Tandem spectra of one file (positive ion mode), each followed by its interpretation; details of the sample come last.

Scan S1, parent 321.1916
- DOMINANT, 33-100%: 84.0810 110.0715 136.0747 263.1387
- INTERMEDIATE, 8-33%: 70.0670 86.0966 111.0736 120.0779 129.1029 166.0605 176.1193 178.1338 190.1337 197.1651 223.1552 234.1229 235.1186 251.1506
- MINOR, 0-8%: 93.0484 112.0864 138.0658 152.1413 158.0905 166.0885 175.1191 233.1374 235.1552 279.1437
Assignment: Ion C16H25N4O3+, likely [M+H]+ of C16H24N4O3; structure open. This scan alone may not settle the call. It comes off at 167 s.
Peaks: 263.1387 = C14H19N2O3+ (loss of C2H6N2) | 251.1506 = C12H19N4O2+ (loss of C4H6O) | 235.1552 = C12H19N4O+ (loss of C4H6O2) | 235.1186 = C11H15N4O2+ (loss of C5H10O) | 234.1229 = C12H16N3O2+ (loss of C4H9NO) | 223.1552 = C11H19N4O+ (loss of C5H6O2) | 197.1651 = C11H21N2O+ | 190.1337 = C11H16N3+ | 178.1338 = C10H16N3+ | 176.1193 = C10H14N3+ | 175.1191 = C6H15N4O2+ | 166.0605 = C7H8N3O2+ | 138.0658 = C6H8N3O+ | 136.0747 = C6H8N4+• | 129.1029 = C6H13N2O+ | 112.0864 = C5H10N3+ | 110.0715 = C5H8N3+ | 86.0966 = C5H12N+ | 84.0810 = C5H10N+
Ranked candidates for C16H24N4O3 [M+H]+: CN=C(N)NCCCCNC(=O)C=Cc1ccc(O)c(OC)c1 (in silico), p=14% | other, p=86%

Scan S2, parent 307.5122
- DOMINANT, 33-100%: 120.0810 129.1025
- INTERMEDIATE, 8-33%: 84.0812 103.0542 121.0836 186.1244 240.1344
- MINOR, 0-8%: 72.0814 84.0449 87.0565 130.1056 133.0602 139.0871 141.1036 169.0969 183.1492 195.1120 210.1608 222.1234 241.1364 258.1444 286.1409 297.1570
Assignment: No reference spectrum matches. Formula: undetermined. By mass alone: 103.0542 C8H7+, 84.0812 C5H10N+, 72.0814 C4H10N+. It comes off at 65 s.

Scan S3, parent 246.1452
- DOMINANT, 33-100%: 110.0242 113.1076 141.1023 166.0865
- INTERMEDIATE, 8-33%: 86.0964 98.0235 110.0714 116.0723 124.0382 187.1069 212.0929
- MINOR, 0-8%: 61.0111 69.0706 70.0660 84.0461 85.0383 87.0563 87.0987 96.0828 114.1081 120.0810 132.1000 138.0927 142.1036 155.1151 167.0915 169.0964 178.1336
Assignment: Tentatively Asn-Leu, CC(C)CC(NC(=O)C(N)CC(N)=O)C(=O)O or a related isomer (C10H19N3O4, [M+H]+). Likely class: Carboxylic acids and derivatives. It comes off at 36 s.
Peaks: 187.1069 = C8H15N2O3+ (loss of C2H5NO) | 166.0865 = C9H12NO2+ (loss of CH8N2O2) | 141.1023 = C7H13N2O+ | 120.0810 = C8H10N+ | 113.1076 = C6H13N2+ | 110.0714 = C5H8N3+ | 110.0242 = C5H4NO2+ | 98.0235 = C4H4NO2+ | 86.0964 = C5H12N+ | 70.0660 = C4H8N+ | 69.0706 = C5H9+
Ranked candidates for C10H19N3O4 [M+H]+: Asn-Leu, CC(C)CC(NC(=O)C(N)CC(N)=O)C(=O)O, p=55% | other, p=45%

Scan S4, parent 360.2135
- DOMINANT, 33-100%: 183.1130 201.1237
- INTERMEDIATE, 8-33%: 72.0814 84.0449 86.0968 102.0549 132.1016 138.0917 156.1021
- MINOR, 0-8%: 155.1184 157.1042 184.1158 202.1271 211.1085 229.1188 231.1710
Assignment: Tentatively Glu-Val-Leu, CC(C)CC(NC(=O)C(NC(=O)C(N)CCC(=O)O)C(C)C)C(=O)O or a related isomer (C16H29N3O6, [M+H]+). It comes off at 157 s.
Peaks: 231.1710 = C11H23N2O3+ | 201.1237 = C9H17N2O3+ | 183.1130 = C9H15N2O2+ | 156.1021 = C8H14NO2+ | 155.1184 = C8H15N2O+ | 138.0917 = C8H12NO+ | 132.1016 = C6H14NO2+ | 102.0549 = C4H8NO2+ | 86.0968 = C5H12N+ | 84.0449 = C4H6NO+ | 72.0814 = C4H10N+
Ranked candidates for C16H29N3O6 [M+H]+: Glu-Val-Leu, CC(C)CC(NC(=O)C(NC(=O)C(N)CCC(=O)O)C(C)C)C(=O)O, p=32% | Glu-Val-Ile, CCC(C)C(NC(=O)C(NC(=O)C(N)CCC(=O)O)C(C)C)C(=O)O, p=11% | other, p=57%

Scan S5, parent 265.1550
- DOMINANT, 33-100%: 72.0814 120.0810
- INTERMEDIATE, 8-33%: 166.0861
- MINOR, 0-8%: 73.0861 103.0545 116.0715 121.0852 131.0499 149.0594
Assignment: Ion C14H21N2O3+, likely [M+H]+ of C14H20N2O3; structure open. Likely class: Carboxylic acids and derivatives. It comes off at 126 s.
Peaks: 166.0861 = C9H12NO2+ (loss of C5H9NO) | 120.0810 = C8H10N+ | 72.0814 = C4H10N+
Ranked candidates for C14H20N2O3 [M+H]+: Valylphenylalanine, CC(C)C(N)C(=O)NC(Cc1ccccc1)C(=O)O, p=10% | other, p=90%

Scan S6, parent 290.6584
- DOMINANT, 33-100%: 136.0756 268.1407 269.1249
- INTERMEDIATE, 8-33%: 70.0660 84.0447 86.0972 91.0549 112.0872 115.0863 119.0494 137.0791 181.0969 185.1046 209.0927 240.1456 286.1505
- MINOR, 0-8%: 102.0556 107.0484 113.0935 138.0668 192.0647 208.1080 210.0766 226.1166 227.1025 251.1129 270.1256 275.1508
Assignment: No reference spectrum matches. Formula: undetermined. By mass alone: 86.0972 C5H12N+, 84.0447 C4H6NO+, 70.0660 C4H8N+. It comes off at 155 s.

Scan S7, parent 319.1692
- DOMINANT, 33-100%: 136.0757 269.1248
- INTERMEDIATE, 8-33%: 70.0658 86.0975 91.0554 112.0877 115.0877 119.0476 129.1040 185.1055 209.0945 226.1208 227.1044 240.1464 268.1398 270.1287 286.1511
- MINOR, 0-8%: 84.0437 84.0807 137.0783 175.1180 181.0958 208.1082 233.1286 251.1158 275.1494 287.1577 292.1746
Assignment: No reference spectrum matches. Formula: undetermined. By mass alone: 84.0807 C5H10N+, 84.0437 C4H6NO+, 70.0658 C4H8N+. It comes off at 95 s.

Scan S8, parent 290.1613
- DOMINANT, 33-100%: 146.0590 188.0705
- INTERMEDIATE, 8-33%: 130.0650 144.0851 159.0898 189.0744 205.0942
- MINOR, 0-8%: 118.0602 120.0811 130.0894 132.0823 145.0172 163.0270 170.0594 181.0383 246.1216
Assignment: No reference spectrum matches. Formula: undetermined. By mass alone: 130.0650 C9H8N+, 120.0811 C8H10N+. It comes off at 88 s.

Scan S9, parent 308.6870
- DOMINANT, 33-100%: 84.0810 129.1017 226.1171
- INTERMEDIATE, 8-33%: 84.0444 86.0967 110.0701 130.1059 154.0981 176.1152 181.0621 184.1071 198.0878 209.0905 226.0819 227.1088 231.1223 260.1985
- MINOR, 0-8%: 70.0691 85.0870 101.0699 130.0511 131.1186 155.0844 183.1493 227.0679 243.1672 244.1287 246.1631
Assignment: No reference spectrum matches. Formula: undetermined. By mass alone: 86.0967 C5H12N+, 84.0810 C5H10N+, 84.0444 C4H6NO+. It comes off at 164 s.

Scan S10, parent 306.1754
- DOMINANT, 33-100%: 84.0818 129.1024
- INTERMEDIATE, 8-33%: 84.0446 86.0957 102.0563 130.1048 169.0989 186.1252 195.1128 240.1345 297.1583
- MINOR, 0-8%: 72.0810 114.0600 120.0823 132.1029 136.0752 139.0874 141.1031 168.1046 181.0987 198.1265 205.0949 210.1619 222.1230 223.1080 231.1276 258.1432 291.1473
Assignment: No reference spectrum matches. Formula: undetermined. By mass alone: 129.1024 C6H13N2O+, 86.0957 C5H12N+, 84.0446 C4H6NO+, 72.0810 C4H10N+. It comes off at 62 s.

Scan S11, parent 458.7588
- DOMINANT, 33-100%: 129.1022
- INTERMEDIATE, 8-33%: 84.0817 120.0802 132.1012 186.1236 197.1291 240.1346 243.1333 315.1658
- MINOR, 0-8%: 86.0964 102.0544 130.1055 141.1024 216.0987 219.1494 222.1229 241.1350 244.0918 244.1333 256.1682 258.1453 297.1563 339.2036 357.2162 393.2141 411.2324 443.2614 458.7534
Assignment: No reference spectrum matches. Formula: undetermined. By mass alone: 120.0802 C8H10N+, 102.0544 C4H8NO2+, 84.0817 C5H10N+. It comes off at 64 s.

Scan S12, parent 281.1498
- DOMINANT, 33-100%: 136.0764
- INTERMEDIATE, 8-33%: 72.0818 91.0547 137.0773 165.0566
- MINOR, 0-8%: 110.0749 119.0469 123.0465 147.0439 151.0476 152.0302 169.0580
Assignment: Ion C14H21N2O4+, likely [M+H]+ of C14H20N2O4; structure open. Likely class: Carboxylic acids and derivatives. This scan alone may not settle the call. It comes off at 38 s.
Peaks: 165.0566 = C12H7N+• | 147.0439 = C9H7O2+ | 136.0764 = C8H10NO+ | 91.0547 = C7H7+ | 72.0818 = C4H10N+
Ranked candidates for C14H20N2O4 [M+H]+: Val-Tyr, CC(C)C(N)C(=O)NC(Cc1ccc(O)cc1)C(=O)O, p=30% | CCCC(N)C(=O)NC(Cc1ccc(O)cc1)C(=O)O, p=4% | other, p=66%

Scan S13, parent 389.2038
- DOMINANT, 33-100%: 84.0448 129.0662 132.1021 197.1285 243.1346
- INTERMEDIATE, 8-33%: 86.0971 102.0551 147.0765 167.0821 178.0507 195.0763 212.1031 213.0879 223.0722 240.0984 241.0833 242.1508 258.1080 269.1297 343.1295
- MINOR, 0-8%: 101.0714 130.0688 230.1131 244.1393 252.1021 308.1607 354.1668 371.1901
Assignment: Tentatively Glu-Gln-Leu, CC(C)CC(NC(=O)C(CCC(N)=O)NC(=O)C(N)CCC(=O)O)C(=O)O or a related isomer (C16H28N4O7, [M+H]+). Likely class: Carboxylic acids and derivatives. It comes off at 59 s.
Peaks: 354.1668 = C16H24N3O6+ (loss of H2O + NH3) | 308.1607 = C15H22N3O4+ (loss of CH7NO3) | 258.1080 = C10H16N3O5+ | 243.1346 = C11H19N2O4+ | 242.1508 = C11H20N3O3+ | 241.0833 = C10H13N2O5+ | 240.0984 = C10H14N3O4+ | 230.1131 = C9H16N3O4+ | 213.0879 = C9H13N2O4+ | 212.1031 = C9H14N3O3+ | 197.1285 = C10H17N2O2+ | 195.0763 = C9H11N2O3+ | 178.0507 = C9H8NO3+ | 167.0821 = C8H11N2O2+ | 147.0765 = C5H11N2O3+ | 132.1021 = C6H14NO2+ | 129.0662 = C5H9N2O2+ | 102.0551 = C4H8NO2+ | 101.0714 = C4H9N2O+ | 86.0971 = C5H12N+ | 84.0448 = C4H6NO+
Ranked candidates for C16H28N4O7 [M+H]+: Glu-Gln-Leu, CC(C)CC(NC(=O)C(CCC(N)=O)NC(=O)C(N)CCC(=O)O)C(=O)O, p=24% | Glu-Gln-Ile, CCC(C)C(NC(=O)C(CCC(N)=O)NC(=O)C(N)CCC(=O)O)C(=O)O, p=6% | Gln-Glu-Leu, CC(C)CC(NC(=O)C(CCC(=O)O)NC(=O)C(N)CCC(N)=O)C(=O)O, p=3% | other, p=67%

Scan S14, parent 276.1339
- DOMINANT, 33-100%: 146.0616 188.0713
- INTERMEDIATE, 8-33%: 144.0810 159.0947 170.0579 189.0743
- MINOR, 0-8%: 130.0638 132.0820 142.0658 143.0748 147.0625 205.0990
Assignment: Tentatively Alanyl-tryptophan, CC(N)C(=O)NC(Cc1c[nH]c2ccccc12)C(=O)O or a related isomer (C14H17N3O3, [M+H]+). Likely class: Carboxylic acids and derivatives. This scan alone may not settle the call. It comes off at 101 s.
Peaks: 188.0713 = C11H10NO2+ (loss of C3H8N2O) | 144.0810 = C10H10N+ | 142.0658 = C10H8N+
Ranked candidates for C14H17N3O3 [M+H]+: Alanyl-tryptophan, CC(N)C(=O)NC(Cc1c[nH]c2ccccc12)C(=O)O, p=33% | other, p=67%

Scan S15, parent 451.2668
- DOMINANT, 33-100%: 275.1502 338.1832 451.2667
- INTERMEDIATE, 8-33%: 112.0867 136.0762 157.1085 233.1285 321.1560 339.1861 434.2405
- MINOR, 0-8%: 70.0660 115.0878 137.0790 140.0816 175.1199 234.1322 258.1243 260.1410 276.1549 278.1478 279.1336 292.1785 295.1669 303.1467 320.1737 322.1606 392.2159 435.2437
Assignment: Tentatively Arg-Tyr-Ile, CCC(C)C(NC(=O)C(Cc1ccc(O)cc1)NC(=O)C(N)CCCN=C(N)N)C(=O)O or a related isomer (C21H34N6O5, [M+H]+). Likely class: Polypeptides. It comes off at 90 s.
Peaks: 451.2667 = precursor | 434.2405 = C21H32N5O5+ (loss of NH3) | 338.1832 = C15H24N5O4+ | 321.1560 = C15H21N4O4+ | 295.1669 = C15H23N2O4+ | 279.1336 = C14H19N2O4+ | 275.1502 = C14H19N4O2+ | 258.1243 = C14H16N3O2+ | 233.1285 = C13H17N2O2+ | 175.1199 = C6H15N4O2+ | 157.1085 = C6H13N4O+ | 140.0816 = C6H10N3O+ | 136.0762 = C8H10NO+ | 112.0867 = C5H10N3+ | 70.0660 = C4H8N+

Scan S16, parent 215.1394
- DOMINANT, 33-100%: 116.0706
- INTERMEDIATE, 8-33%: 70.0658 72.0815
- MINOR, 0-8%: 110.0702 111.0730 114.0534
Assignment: Likely Valylproline, CC(C)C(N)C(=O)N1CCCC1C(=O)O or a close isomer (C10H18N2O3, [M+H]+). Likely class: Carboxylic acids and derivatives. It comes off at 25 s.
Peaks: 116.0706 = C5H10NO2+ (loss of C5H9NO) | 72.0815 = C4H10N+ | 70.0658 = C4H8N+
Ranked candidates for C10H18N2O3 [M+H]+: Valylproline, CC(C)C(N)C(=O)N1CCCC1C(=O)O, p=76% | other, p=24%

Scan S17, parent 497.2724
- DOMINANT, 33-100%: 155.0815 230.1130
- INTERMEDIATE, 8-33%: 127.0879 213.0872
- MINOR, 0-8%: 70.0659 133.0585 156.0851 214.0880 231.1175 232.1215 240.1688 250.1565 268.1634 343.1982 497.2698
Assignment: Tentatively CCC(C)C(NC(=O)C1CCCN1C(=O)CN)C(=O)N1CCCC1C(=O)NC(CC(N)=O)C(=O)O or a related isomer (C22H36N6O7, [M+H]+). Likely class: Polypeptides. It comes off at 154 s.
Peaks: 497.2698 = precursor | 230.1130 = C9H16N3O4+ | 213.0872 = C9H13N2O4+ | 155.0815 = C7H11N2O2+ | 70.0659 = C4H8N+
Ranked candidates for C22H36N6O7 [M+H]+: CCC(C)C(NC(=O)C1CCCN1C(=O)CN)C(=O)N1CCCC1C(=O)NC(CC(N)=O)C(=O)O, p=30% | CC(C)CC(NC(=O)C1CCCN1C(=O)CN)C(=O)N1CCCC1C(=O)NC(CC(N)=O)C(=O)O (in silico), p=10% | other, p=60%

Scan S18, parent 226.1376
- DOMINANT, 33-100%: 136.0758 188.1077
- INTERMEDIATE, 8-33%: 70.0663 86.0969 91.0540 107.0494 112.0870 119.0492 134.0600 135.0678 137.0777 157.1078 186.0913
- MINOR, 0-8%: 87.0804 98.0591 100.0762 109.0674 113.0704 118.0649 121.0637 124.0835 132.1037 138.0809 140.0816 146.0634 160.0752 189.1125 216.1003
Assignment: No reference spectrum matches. Formula: undetermined. By mass alone: 157.1078 C6H13N4O+, 112.0870 C5H10N3+, 91.0540 C7H7+, 86.0969 C5H12N+. It comes off at 91 s.

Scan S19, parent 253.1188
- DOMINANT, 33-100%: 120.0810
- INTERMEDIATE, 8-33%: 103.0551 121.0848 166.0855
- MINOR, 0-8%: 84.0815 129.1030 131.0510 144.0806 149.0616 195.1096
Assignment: Tentatively Ser-phe, NC(CO)C(=O)NC(Cc1ccccc1)C(=O)O or a related isomer (C12H16N2O4, [M+H]+). Likely class: Carboxylic acids and derivatives. It comes off at 51 s.
Peaks: 166.0855 = C9H12NO2+ (loss of C3H5NO2) | 120.0810 = C8H10N+ | 103.0551 = C8H7+
Ranked candidates for C12H16N2O4 [M+H]+: Ser-phe, NC(CO)C(=O)NC(Cc1ccccc1)C(=O)O, p=68% | other, p=32%

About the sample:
Source given for the study: food metagenome
Mass spectrometer: maXis
Setting: solid material, frozen
Extract: ethanol-water (19:1)
Method: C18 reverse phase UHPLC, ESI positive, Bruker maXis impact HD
Material: Cheese_cow_soft_bloomy
Data set: GFOP - Food - Beverage - Data set 1
